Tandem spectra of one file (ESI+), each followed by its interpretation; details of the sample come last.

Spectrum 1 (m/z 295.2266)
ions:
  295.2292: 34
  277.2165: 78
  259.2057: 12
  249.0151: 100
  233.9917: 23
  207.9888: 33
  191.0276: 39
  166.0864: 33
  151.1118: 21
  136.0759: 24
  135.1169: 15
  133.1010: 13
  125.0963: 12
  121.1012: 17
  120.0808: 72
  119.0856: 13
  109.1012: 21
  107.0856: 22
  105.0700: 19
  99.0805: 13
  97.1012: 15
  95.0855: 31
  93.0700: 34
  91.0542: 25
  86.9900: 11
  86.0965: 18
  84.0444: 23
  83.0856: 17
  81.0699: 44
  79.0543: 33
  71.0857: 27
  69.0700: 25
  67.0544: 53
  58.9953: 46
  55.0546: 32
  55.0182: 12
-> Neutral losses: H2O to 277.2165, 2 H2O to 259.2057. Fragments with one fitting formula: 151.1118 C10H15O+, 135.1169 C10H15+, 133.1010 C10H13+, 125.0963 C8H13O+, 121.1012 C9H13+, 119.0856 C9H11+, 109.1012 C8H13+, 107.0856 C8H11+, 105.0700 C8H9+, 99.0805 C6H11O+, 97.1012 C7H13+, 95.0855 C7H11+, 93.0700 C7H9+, 91.0542 C7H7+, 86.0965 C5H12N+, 84.0444 C4H6NO+, 83.0856 C6H11+, 81.0699 C6H9+, 79.0543 C6H7+, 71.0857 C5H11+, 69.0700 C5H9+, 67.0544 C5H7+, 55.0546 C4H7+, 55.0182 C3H3O+. Commonly read as 91.0542 (benzyl or tropylium), 86.0965 (leucine or isoleucine immonium), 84.0444 (glutamate or glutamine fragment), though other structures fit. Formula: undetermined. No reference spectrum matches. It comes off at 2.6 min.

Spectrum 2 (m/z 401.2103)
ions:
  401.2095: 37  # C19H33N2O5S+ (precursor)
  383.2001: 9  # C19H31N2O4S+
  308.1678: 100  # C17H26NO2S+
  280.1730: 42  # C16H26NOS+
  262.1807: 20  # C16H24NO2+
  240.1956: 9  # C14H26NO2+
  239.1463: 9  # C14H23OS+
  223.1693: 17  # C14H23O2+
  222.1852: 96  # C14H24NO+
  179.0485: 30
  162.0219: 23  # C5H8NO3S+
  155.1431: 8  # C10H19O+
  154.0321: 7  # C7H8NOS+
  145.0608: 15  # C5H9N2O3+
  139.0213: 9  # C7H7OS+
  121.1013: 7  # C9H13+
  116.0705: 8  # C5H10NO2+
  116.0165: 15  # C4H6NOS+
  107.0854: 8  # C8H11+
  95.0855: 16  # C7H11+
  93.0699: 12  # C7H9+
  91.0541: 6  # C7H7+
  86.0964: 33  # C5H12N+
  84.0808: 10  # C5H10N+
  84.0444: 7  # C4H6NO+
  81.0699: 18  # C6H9+
  79.0542: 12  # C6H7+
  76.0215: 11  # C2H6NS+
  72.0808: 23  # C4H10N+
  71.0856: 9  # C5H11+
  70.0652: 36  # C4H8N+
  69.0700: 14  # C5H9+
  67.0543: 12  # C5H7+
  58.9953: 14  # C2H3S+
  57.0702: 10  # C4H9+
  55.0545: 8  # C4H7+
-> Likely formula C19H32N2O5S ([M+H]+, ion C19H33N2O5S+). Class: Carboxylic acids and derivatives. This scan alone may not settle the call. It comes off at 2.6 min.

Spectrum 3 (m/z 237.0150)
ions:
  237.0152: 100  # C10H9N2OS2+ (precursor)
  203.0268: 3
  195.9880: 2
  193.9731: 31
  191.0275: 16  # C9H7N2OS+
  177.0118: 74  # C8H5N2OS+
  164.0163: 5  # C8H6NOS+
  152.0165: 85  # C7H6NOS+
  135.0803: 4
  129.1024: 2
  121.1011: 2
  120.0808: 16
  107.0857: 2
  107.0492: 2
  95.0856: 3
  93.0701: 3
  91.0543: 2
  86.0964: 7
  86.0059: 33  # C3H4NS+
  84.0808: 3
  81.0700: 4
  79.0542: 2
  72.0807: 3
  70.0652: 3
  69.0701: 2
  67.0544: 3
  61.0109: 51  # C2H5S+
  58.9953: 6  # C2H3S+
  55.0546: 3
-> Tentatively 2-(4,5-dihydro-1,3-thiazol-2-yl)-1,3-benzothiazol-6-ol, Oc1ccc2nc(C3=NCCS3)sc2c1 (C10H8N2OS2, [M+H]+). Class: Benzothiazoles. It comes off at 2.7 min.
Possible structures for C10H8N2OS2 [M+H]+ (probability): 2-(4,5-dihydro-1,3-thiazol-2-yl)-1,3-benzothiazol-6-ol, Oc1ccc2nc(C3=NCCS3)sc2c1, p=0.50 | 2-(4,5-dihydro-1,3-thiazol-2-yl)-1,2-benzothiazol-3-one, O=c1c2ccccc2sn1C1=NCCS1, p=0.04 | 2-(4,5-dihydro-1,3-thiazol-2-yl)-1,3-benzothiazol-4-ol, Oc1cccc2sc(C3=NCCS3)nc12, p=0.04 | other, p=0.42

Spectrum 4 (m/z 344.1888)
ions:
  344.1889: 100  # C17H30NO4S+ (precursor)
  327.1625: 8  # C17H27O4S+
  326.1786: 9  # C17H28NO3S+
  280.1729: 10  # C16H26NOS+
  240.1958: 17  # C14H26NO2+
  239.1465: 50  # C14H23OS+
  223.1694: 29  # C14H23O2+
  222.1853: 43  # C14H24NO+
  185.1652: 7
  163.1480: 10  # C12H19+
  155.1430: 11  # C10H19O+
  139.0214: 7  # C7H7OS+
  122.0270: 8  # C3H8NO2S+
  121.1012: 10  # C9H13+
  107.0855: 10  # C8H11+
  99.0263: 6  # C5H7S+
  96.0444: 10  # C5H6NO+
  95.0855: 20  # C7H11+
  93.0699: 16  # C7H9+
  91.0543: 7  # C7H7+
  88.0393: 16  # C3H6NO2+
  86.9900: 6  # C3H3OS+
  86.0964: 31  # C5H12N+
  85.1012: 6  # C6H13+
  84.0808: 7  # C5H10N+
  83.0491: 8  # C5H7O+
  81.0699: 22  # C6H9+
  79.0543: 21  # C6H7+
  72.0808: 19  # C4H10N+
  71.0856: 13  # C5H11+
  70.0652: 32  # C4H8N+
  69.0700: 16  # C5H9+
  67.0544: 17  # C5H7+
  58.9953: 12  # C2H3S+
  57.0702: 13  # C4H9+
  55.0546: 9  # C4H7+
-> Likely formula C17H29NO4S ([M+H]+, ion C17H30NO4S+). This scan alone may not settle the call. It comes off at 2.7 min.

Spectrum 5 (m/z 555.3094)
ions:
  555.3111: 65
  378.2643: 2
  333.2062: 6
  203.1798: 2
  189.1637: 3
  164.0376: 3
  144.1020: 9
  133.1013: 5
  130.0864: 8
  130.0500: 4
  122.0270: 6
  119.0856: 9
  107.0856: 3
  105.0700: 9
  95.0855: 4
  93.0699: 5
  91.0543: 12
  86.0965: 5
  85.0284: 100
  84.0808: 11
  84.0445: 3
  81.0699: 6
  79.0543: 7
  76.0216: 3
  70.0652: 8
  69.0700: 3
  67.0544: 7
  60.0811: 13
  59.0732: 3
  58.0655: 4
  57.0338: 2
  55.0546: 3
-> Formula candidates: C28H47N2O7S+ (score 0.57, explains 100%). If C28H47N2O7S+: peaks explained: 333.2062 C20H29O4+, 144.1020 C7H14NO2+, 133.1013 C10H13+, 130.0864 C6H12NO2+, 122.0270 C3H8NO2S+, 119.0856 C9H11+, 105.0700 C8H9+, 95.0855 C7H11+, 93.0699 C7H9+, 91.0543 C7H7+, 86.0965 C5H12N+, 85.0284 C4H5O2+, 84.0808 C5H10N+, 81.0699 C6H9+, 79.0543 C6H7+, 70.0652 C4H8N+, 67.0544 C5H7+, 60.0811 C3H10N+. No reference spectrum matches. It comes off at 2.7 min.

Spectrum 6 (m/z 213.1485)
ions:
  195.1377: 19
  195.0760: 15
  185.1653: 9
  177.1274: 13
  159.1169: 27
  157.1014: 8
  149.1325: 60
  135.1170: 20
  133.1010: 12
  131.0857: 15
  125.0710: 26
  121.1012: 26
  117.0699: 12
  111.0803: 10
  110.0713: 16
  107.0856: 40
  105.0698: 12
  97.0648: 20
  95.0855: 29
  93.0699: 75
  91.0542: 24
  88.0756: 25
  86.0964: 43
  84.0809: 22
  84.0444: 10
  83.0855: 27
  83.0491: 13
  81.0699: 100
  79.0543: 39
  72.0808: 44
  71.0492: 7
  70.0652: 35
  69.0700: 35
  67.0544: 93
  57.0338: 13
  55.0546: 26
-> Neutral losses: H2O to 195.1377, 2 H2O to 177.1274, 3 H2O to 159.1169, CH2O2 + H2O to 149.1325. Fragments with one fitting formula: 149.1325 C11H17+, 135.1170 C10H15+, 121.1012 C9H13+, 111.0803 C7H11O+, 107.0856 C8H11+, 97.0648 C6H9O+, 95.0855 C7H11+, 93.0699 C7H9+, 83.0855 C6H11+, 83.0491 C5H7O+, 81.0699 C6H9+, 79.0543 C6H7+, 71.0492 C4H7O+, 69.0700 C5H9+, 67.0544 C5H7+, 57.0338 C3H5O+, 55.0546 C4H7+. Formula: undetermined. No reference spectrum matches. It comes off at 2.7 min.

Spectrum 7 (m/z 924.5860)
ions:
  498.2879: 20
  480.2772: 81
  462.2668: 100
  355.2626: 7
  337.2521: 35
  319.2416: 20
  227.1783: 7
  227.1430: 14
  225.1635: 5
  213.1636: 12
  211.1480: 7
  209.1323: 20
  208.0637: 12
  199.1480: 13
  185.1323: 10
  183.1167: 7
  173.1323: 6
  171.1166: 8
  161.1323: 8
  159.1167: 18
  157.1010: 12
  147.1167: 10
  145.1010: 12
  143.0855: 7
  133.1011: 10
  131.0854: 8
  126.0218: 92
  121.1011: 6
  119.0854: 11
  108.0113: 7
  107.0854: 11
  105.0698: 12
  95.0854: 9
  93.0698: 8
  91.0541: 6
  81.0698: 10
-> Fragments with one fitting formula: 173.1323 C13H17+, 171.1166 C13H15+, 161.1323 C12H17+, 159.1167 C12H15+, 157.1010 C12H13+, 147.1167 C11H15+, 145.1010 C11H13+, 143.0855 C11H11+, 133.1011 C10H13+, 131.0854 C10H11+, 121.1011 C9H13+, 119.0854 C9H11+, 107.0854 C8H11+, 105.0698 C8H9+, 95.0854 C7H11+, 93.0698 C7H9+, 91.0541 C7H7+, 81.0698 C6H9+. Formula: undetermined. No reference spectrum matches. It comes off at 2.7 min.

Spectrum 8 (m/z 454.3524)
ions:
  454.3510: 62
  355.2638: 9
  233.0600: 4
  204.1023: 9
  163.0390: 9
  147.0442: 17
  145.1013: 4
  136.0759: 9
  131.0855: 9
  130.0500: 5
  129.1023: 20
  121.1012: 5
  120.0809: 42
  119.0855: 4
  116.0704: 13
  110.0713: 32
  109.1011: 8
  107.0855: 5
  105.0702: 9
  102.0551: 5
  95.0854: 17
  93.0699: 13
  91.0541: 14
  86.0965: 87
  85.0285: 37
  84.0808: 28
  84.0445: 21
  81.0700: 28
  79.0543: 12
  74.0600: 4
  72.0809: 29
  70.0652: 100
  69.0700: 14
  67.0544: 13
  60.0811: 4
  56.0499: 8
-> Formula candidates: C26H48NO5+ (score 0.86, explains 90%). If C26H48NO5+: assigned ions: 355.2638 C24H35O2+, 204.1023 C12H14NO2+, 163.0390 C9H7O3+, 147.0442 C9H7O2+, 145.1013 C11H13+, 131.0855 C10H11+, 121.1012 C9H13+, 119.0855 C9H11+, 109.1011 C8H13+, 107.0855 C8H11+, 105.0702 C8H9+, 95.0854 C7H11+, 93.0699 C7H9+, 91.0541 C7H7+, 85.0285 C4H5O2+, 81.0700 C6H9+, 79.0543 C6H7+, 69.0700 C5H9+, 67.0544 C5H7+. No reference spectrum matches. It comes off at 2.7 min.

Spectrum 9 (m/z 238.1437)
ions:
  238.1439: 87  # C13H20NO3+ (precursor)
  194.9755: 2
  178.1228: 100  # C11H16NO+
  178.0154: 5
  153.0201: 4
  152.0166: 3
  150.1276: 2
  148.0755: 4  # C9H10NO+
  137.0963: 5  # C9H13O+
  136.1122: 15  # C9H14N+
  120.0809: 6  # C8H10N+
  119.0858: 4
  109.1014: 2
  109.0649: 11  # C7H9O+
  108.0808: 3
  94.0652: 2
  91.0543: 2
  86.0060: 3
  61.0109: 3
-> Likely formula C13H19NO3 ([M+H]+, ion C13H20NO3+). It comes off at 2.7 min.

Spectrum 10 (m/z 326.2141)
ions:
  326.2182: 21  # C18H32NO2S+ (precursor)
  309.2899: 4
  238.2168: 3
  205.1950: 7  # C15H25+
  149.1326: 25  # C11H17+
  137.1326: 7  # C10H17+
  135.1169: 15  # C10H15+
  133.1014: 4
  132.1018: 5  # C6H14NO2+
  131.0857: 4
  129.0699: 3
  123.1168: 14  # C9H15+
  122.0271: 35  # C3H8NO2S+
  121.1012: 23  # C9H13+
  119.0855: 4  # C9H11+
  117.0699: 4
  111.1170: 3
  109.1013: 24  # C8H13+
  107.0856: 17  # C8H11+
  105.0700: 8  # C8H9+
  97.1012: 4
  95.0856: 45  # C7H11+
  93.0699: 24  # C7H9+
  91.0543: 9  # C7H7+
  88.0213: 4  # C3H6NS+
  86.0964: 14  # C5H12N+
  84.0810: 4
  83.0854: 4
  81.0699: 100  # C6H9+
  79.0543: 15  # C6H7+
  76.0216: 7  # C2H6NS+
  72.0808: 5  # C4H10N+
  70.0652: 5  # C4H8N+
  69.0700: 21  # C5H9+
  67.0544: 18  # C5H7+
  55.0546: 9  # C4H7+
-> Tentatively S-farnesylcysteine, CC(C)=CCCC(C)=CCCC(C)=CCSCC(N)C(=O)O (C18H31NO2S, [M+H]+). Class: Prenol lipids. It comes off at 2.8 min.
Possible structures for C18H31NO2S [M+H]+ (probability): S-farnesylcysteine, CC(C)=CCCC(C)=CCCC(C)=CCSCC(N)C(=O)O, p=0.69 | CC(C)=CCCC(C)=CCCC(C)=CCNC(CS)C(=O)O, p=0.08 | other, p=0.23

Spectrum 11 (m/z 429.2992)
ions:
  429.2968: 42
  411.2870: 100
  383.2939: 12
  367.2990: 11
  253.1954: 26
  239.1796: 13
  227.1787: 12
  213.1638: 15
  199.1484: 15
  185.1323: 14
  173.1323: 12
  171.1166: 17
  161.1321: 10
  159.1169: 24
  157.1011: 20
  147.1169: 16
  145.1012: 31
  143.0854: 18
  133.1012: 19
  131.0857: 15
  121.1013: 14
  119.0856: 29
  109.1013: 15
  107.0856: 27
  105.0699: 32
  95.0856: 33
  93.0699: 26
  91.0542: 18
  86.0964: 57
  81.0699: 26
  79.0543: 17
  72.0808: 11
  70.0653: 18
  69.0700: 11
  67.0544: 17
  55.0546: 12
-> Neutral losses: CH2O2 to 383.2939. Fragments with one fitting formula: 173.1323 C13H17+, 171.1166 C13H15+, 161.1321 C12H17+, 159.1169 C12H15+, 157.1011 C12H13+, 147.1169 C11H15+, 145.1012 C11H13+, 143.0854 C11H11+, 133.1012 C10H13+, 131.0857 C10H11+, 121.1013 C9H13+, 119.0856 C9H11+, 109.1013 C8H13+, 107.0856 C8H11+, 105.0699 C8H9+, 95.0856 C7H11+, 93.0699 C7H9+, 91.0542 C7H7+, 86.0964 C5H12N+, 81.0699 C6H9+, 79.0543 C6H7+, 72.0808 C4H10N+, 70.0653 C4H8N+, 69.0700 C5H9+, 67.0544 C5H7+, 55.0546 C4H7+. Commonly read as 91.0542 (benzyl or tropylium), 86.0964 (leucine or isoleucine immonium), 70.0653 (proline immonium), though other structures fit. Formula candidates: C21H42N4O3P+ (score 0.38, explains 100%). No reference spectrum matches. It comes off at 2.8 min.

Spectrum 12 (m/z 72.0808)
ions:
  72.0809: 100  # C4H10N+ (precursor)
  57.0576: 22
  56.0498: 4  # C3H6N+
  55.0546: 82  # C4H7+
  55.0182: 3
  53.0390: 3
-> Ion formula C4H10N+; adduct and structure open. It comes off at 2.8 min.

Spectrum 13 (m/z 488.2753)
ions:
  232.1326: 2
  184.0734: 7
  124.9998: 2
  116.0707: 83  # C5H10NO2+
  104.1070: 7  # C5H14NO+
  91.0543: 5  # C7H7+
  86.0965: 100  # C5H12N+
  70.0653: 38  # C4H8N+
  69.0700: 9  # C5H9+
-> Tentative composition C26H38N3O6+. Class: Carboxylic acids and derivatives. It comes off at 2.8 min.

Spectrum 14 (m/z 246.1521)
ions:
  246.1523: 100  # C12H24NO2S+ (precursor)
  229.1257: 51  # C12H21O2S+
  200.1468: 19  # C11H22NS+
  183.1202: 2
  157.1045: 3  # C9H17S+
  154.1227: 2
  142.1591: 40  # C9H20N+
  123.1167: 5  # C9H15+
  116.0529: 6  # C5H10NS+
  115.0574: 2
  105.0005: 7  # C3H5O2S+
  101.0420: 9  # C5H9S+
  99.0262: 2  # C5H7S+
  97.1012: 2
  95.0855: 2  # C7H11+
  93.0700: 2
  88.0392: 3  # C3H6NO2+
  88.0216: 3  # C3H6NS+
  87.0998: 2
  87.0263: 23  # C4H7S+
  86.9899: 11  # C3H3OS+
  86.0964: 3  # C5H12N+
  85.0107: 2
  83.0855: 11  # C6H11+
  81.0699: 28  # C6H9+
  79.0543: 2
  76.0216: 11  # C2H6NS+
  74.0059: 2  # C2H4NS+
  70.0652: 3  # C4H8N+
  69.0700: 20  # C5H9+
  67.0544: 18  # C5H7+
  61.0109: 2
  58.9953: 32  # C2H3S+
  57.0702: 6  # C4H9+ (piece *CCCC)
  55.0546: 15  # C4H7+
  55.0181: 3  # C3H3O+
-> Likely 2-octyl-1,3-thiazolidine-4-carboxylic acid, CCCCCCCCC1NC(C(=O)O)CS1 (C12H23NO2S, [M+H]+). Class: Carboxylic acids and derivatives. It comes off at 2.8 min.
Possible structures for C12H23NO2S [M+H]+ (probability): 2-octyl-1,3-thiazolidine-4-carboxylic acid, CCCCCCCCC1NC(C(=O)O)CS1, p=0.70 | other, p=0.30

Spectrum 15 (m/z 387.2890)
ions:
  387.2892: 23  # C25H39O3+ (precursor)
  369.2786: 100  # C25H37O2+
  337.2524: 19  # C24H33O+
  319.2417: 13  # C24H31+
  239.1793: 9  # C18H23+
  227.1788: 9  # C17H23+
  227.1432: 12  # C16H19O+
  213.1637: 14  # C16H21+
  211.1480: 7  # C16H19+
  209.1327: 12  # C16H17+
  199.1482: 16  # C15H19+
  185.1325: 12  # C14H17+
  183.1168: 8  # C14H15+
  171.1167: 10  # C13H15+
  161.1324: 7  # C12H17+
  159.1167: 19  # C12H15+
  157.1011: 14  # C12H13+
  147.1168: 11  # C11H15+
  145.1011: 21  # C11H13+
  143.0856: 8  # C11H11+
  133.1011: 15  # C10H13+
  131.0855: 12  # C10H11+
  121.1012: 9  # C9H13+
  119.0855: 21  # C9H11+
  115.0753: 14  # C6H11O2+
  109.1012: 9  # C8H13+
  107.0855: 19  # C8H11+
  105.0699: 20  # C8H9+
  95.0855: 19  # C7H11+
  93.0699: 15  # C7H9+
  91.0542: 9  # C7H7+
  81.0699: 21  # C6H9+
  79.0542: 9  # C6H7+
  73.0648: 8  # C4H9O+
  67.0543: 9  # C5H7+
  55.0545: 13  # C4H7+
-> [M+H-2H2O]+ of C25H42O5; probably COC(=O)CCC(C)C1CCC2C3C(O)C(O)C4CC(O)CCC4(C)C3CCC12C or a near isomer. Class: Steroids and steroid derivatives. It comes off at 2.8 min.
Possible structures (probability): COC(=O)CCC(C)C1CCC2C3C(O)C(O)C4CC(O)CCC4(C)C3CCC12C as [M+H-2H2O]+, p=0.22 | COC(=O)CCC(C)C1CCC2C3C(O)CC4(O)CC(O)CCC4(C)C3CCC12C as [M+H-2H2O]+, p=0.08 | COC(=O)CCC(C)C1CCC2C3CC(=O)C4CC(O)CCC4(C)C3CCC12C as [M+H-H2O]+, p=0.04 | other, p=0.66

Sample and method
Source: Mus musculus
Mass spectrometer: Q Exactive
Time: 89 days post infection
Material: small intestine tissue
Method: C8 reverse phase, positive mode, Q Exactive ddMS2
Health: Chagas disease
Treatment: Trypanosoma cruzi infection
Setting: jejunum
Distance from anus: 25 cm
Data set: Mice GIMap Small-Intestine Positive
